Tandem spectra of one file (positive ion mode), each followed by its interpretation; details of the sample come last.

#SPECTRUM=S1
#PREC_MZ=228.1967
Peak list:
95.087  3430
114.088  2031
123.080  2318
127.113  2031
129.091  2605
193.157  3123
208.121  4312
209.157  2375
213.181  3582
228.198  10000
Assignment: Ion formula probably C13H26NO2+. Retention time: 4.5 min.

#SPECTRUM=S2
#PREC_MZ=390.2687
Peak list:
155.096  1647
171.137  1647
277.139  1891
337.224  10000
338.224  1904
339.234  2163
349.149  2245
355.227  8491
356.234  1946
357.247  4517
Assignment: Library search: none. Formula candidates: C20H40NO4S+ 0.29. Retention time: 4.5 min.

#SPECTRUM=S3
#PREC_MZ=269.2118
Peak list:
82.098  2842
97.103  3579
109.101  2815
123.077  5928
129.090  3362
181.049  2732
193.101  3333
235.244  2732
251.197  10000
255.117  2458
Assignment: Ion formula probably C16H29O3+. This scan alone may not settle the call. Some main peaks are unassigned, so the spectrum may be mixed. Retention time: 4.5 min.

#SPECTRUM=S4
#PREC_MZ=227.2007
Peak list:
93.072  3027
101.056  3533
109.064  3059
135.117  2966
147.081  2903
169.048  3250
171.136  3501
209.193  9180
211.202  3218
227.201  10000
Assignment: Ion formula probably C14H27O2+. This scan alone may not settle the call. Some main peaks are unassigned, so the spectrum may be mixed. Retention time: 4.5 min.

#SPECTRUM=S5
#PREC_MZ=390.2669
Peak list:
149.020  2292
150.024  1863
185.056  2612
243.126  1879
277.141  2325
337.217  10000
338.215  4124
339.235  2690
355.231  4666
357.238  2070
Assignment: Ion formula probably C23H36NO4+. Retention time: 4.5 min.

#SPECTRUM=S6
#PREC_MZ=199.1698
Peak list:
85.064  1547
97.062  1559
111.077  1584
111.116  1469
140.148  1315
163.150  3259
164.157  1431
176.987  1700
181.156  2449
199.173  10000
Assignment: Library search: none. No formula scored well. Mass differences fit 2 H2O to 163.150. Low-mass fragments fit 111.116 C8H15+. Retention time: 4.5 min.

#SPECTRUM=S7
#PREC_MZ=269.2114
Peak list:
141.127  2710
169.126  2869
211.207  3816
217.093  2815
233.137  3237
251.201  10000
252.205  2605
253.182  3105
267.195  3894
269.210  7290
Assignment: Ion formula probably C16H29O3+. Retention time: 4.5 min.

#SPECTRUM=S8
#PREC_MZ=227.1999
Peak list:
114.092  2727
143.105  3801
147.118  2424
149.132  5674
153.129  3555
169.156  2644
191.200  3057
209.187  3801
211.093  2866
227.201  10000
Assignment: Ion formula probably C14H27O2+. This scan alone may not settle the call. Retention time: 4.5 min.

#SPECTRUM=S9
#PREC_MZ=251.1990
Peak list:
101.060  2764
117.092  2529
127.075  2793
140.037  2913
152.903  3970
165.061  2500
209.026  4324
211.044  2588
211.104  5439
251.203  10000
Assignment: Ion formula probably C16H27O2+. Another ion of the same compound would help confirm this. Some main peaks are unassigned, so the spectrum may be mixed. Retention time: 4.5 min.

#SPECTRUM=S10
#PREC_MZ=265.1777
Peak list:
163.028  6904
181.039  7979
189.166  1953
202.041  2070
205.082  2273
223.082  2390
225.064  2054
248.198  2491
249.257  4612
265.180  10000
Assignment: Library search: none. No formula scored well. Retention time: 4.5 min.

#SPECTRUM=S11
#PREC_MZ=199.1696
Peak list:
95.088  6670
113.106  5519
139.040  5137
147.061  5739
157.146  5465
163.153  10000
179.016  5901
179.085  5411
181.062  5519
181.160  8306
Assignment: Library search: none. No formula scored well. Mass differences fit H2O to 181.160. Retention time: 4.6 min.

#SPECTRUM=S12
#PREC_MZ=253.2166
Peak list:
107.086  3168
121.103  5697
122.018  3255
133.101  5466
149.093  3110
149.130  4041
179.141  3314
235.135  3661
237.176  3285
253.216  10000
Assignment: Ion formula probably C16H29O2+. This scan alone may not settle the call. Retention time: 4.6 min.

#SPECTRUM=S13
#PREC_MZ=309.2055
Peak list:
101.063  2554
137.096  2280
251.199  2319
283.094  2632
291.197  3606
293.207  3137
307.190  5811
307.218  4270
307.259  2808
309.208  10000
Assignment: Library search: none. No formula scored well. Mass differences fit H2O to 291.197. Retention time: 4.6 min.

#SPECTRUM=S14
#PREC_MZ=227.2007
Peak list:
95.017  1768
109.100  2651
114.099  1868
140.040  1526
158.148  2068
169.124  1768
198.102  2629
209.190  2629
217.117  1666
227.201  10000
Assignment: Ion formula probably C14H27O2+. Some main peaks are unassigned, so the spectrum may be mixed. Retention time: 4.6 min.

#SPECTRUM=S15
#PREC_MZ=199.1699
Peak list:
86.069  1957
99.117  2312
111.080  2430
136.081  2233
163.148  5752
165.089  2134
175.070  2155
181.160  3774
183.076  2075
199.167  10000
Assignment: Likely formula C12H22O2 ([M+H]+, ion C12H23O2+). Retention time: 4.6 min.

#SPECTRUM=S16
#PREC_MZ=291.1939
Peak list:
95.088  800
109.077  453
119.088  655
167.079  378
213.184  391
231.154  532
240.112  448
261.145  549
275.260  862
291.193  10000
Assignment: Ion formula probably C16H28NaO3+. Another ion of the same compound would help confirm this. Retention time: 4.6 min.

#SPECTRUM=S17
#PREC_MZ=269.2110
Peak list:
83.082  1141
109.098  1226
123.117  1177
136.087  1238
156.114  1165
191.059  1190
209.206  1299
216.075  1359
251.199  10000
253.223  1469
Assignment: Ion formula probably C16H29O3+. Retention time: 4.6 min.
Fragment ions: 123.117 = C9H15+; 251.199 = C16H27O2+

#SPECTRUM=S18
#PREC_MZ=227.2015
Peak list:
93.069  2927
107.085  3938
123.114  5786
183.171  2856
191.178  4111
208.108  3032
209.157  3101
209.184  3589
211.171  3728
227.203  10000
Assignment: Ion formula probably C14H27O2+. This scan alone may not settle the call. Some main peaks are unassigned, so the spectrum may be mixed. Retention time: 4.6 min.

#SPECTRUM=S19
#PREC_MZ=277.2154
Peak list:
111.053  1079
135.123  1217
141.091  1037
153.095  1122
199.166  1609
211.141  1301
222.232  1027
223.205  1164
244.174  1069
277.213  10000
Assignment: Ion formula probably C18H29O2+. Possibly formed in the source. Retention time: 4.6 min.

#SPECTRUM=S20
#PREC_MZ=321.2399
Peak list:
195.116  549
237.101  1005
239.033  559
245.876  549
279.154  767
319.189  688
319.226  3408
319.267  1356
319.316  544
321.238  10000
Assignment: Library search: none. No formula scored well. Retention time: 4.6 min.

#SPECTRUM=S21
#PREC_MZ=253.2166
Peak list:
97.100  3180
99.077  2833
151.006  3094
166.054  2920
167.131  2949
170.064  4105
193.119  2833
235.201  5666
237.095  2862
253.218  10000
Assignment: Ion formula probably C16H29O2+. This scan alone may not settle the call. Some main peaks are unassigned, so the spectrum may be mixed. Retention time: 4.6 min.

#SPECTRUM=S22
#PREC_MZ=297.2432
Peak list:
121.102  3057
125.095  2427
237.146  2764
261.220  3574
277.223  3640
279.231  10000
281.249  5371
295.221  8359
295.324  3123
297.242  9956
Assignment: Ion formula probably C18H33O3+. Retention time: 4.6 min.

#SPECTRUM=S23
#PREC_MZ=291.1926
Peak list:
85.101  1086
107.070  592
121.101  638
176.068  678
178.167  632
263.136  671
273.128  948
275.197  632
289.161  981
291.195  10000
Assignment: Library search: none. No formula scored well. Low-mass fragments fit 107.070 C4H11O3+, 85.101 C6H13+. Retention time: 4.6 min.

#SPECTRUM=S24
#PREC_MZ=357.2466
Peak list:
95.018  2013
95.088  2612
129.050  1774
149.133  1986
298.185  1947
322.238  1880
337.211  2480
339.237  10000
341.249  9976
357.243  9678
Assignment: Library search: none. No formula scored well. Mass differences fit H2O to 339.237. Retention time: 4.6 min.

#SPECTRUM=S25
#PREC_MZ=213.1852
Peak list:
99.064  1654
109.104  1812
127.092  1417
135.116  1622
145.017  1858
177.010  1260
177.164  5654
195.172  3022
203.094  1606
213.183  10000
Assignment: Likely formula C13H24O2 ([M+H]+, ion C13H25O2+). Retention time: 4.6 min.

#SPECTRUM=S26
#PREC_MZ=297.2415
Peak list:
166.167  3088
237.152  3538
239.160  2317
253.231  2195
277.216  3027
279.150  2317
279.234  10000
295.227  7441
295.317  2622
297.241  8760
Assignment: Ion formula probably C18H33O3+. Retention time: 4.6 min.

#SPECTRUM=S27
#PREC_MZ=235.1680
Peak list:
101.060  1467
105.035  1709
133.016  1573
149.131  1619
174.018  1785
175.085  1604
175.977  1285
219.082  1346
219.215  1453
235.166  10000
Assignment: Ion formula probably C13H24NaO2+. Another ion of the same compound would help confirm this. Retention time: 4.6 min.

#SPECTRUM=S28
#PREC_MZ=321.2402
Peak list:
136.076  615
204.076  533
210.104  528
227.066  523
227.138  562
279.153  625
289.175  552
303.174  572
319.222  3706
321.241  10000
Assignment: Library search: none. Formula candidates: C15H33N2O5+ 0.09. Retention time: 4.7 min.

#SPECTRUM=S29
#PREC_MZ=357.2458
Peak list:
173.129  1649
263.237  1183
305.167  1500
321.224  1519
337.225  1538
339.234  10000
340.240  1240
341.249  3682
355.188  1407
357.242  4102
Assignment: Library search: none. Formula candidates: C23H33O3+ 0.59. Assuming C23H33O3+: peaks explained: 339.234 C23H31O2+, 321.224 C23H29O+. Mass differences fit H2O to 339.234, 2 H2O to 321.224. Retention time: 4.7 min.

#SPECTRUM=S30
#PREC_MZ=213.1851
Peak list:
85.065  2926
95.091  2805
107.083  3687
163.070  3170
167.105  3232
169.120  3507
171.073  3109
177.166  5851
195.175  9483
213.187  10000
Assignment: Likely formula C13H24O2 ([M+H]+, ion C13H25O2+). Retention time: 4.7 min.

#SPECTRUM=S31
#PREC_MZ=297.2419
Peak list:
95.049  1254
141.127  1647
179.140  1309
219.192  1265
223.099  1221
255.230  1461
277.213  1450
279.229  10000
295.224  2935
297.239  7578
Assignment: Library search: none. Formula candidates: C18H33O3+ 0.92. If right, neutral C18H32O3, [M+H]+. Assuming C18H33O3+: fragments: 279.229 C18H31O2+, 255.230 C16H31O2+, 141.127 C9H17O+, 95.049 C6H7O+. Mass differences fit H2O to 279.229, C2H2O to 255.230. Retention time: 4.7 min.

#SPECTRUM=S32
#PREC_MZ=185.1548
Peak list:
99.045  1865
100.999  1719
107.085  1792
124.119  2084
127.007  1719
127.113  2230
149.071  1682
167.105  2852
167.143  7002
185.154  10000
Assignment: Likely formula C11H20O2 ([M+H]+, ion C11H21O2+). Retention time: 4.7 min.

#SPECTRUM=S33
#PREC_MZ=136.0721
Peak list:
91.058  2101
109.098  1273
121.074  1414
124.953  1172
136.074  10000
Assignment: Ion formula probably C6H11NNaO+. Another ion of the same compound would help confirm this. Retention time: 4.7 min.

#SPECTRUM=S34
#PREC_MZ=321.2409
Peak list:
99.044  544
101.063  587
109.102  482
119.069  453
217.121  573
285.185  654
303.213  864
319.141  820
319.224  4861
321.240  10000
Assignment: Ion formula probably C18H34NaO3+. Another ion of the same compound would help confirm this. Retention time: 4.7 min.

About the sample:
Mass spectrometer: maXis
Method: C18 reverse phase, ESI positive, maXis
Run type: blank
Data set: Shiseido skin samples
Repository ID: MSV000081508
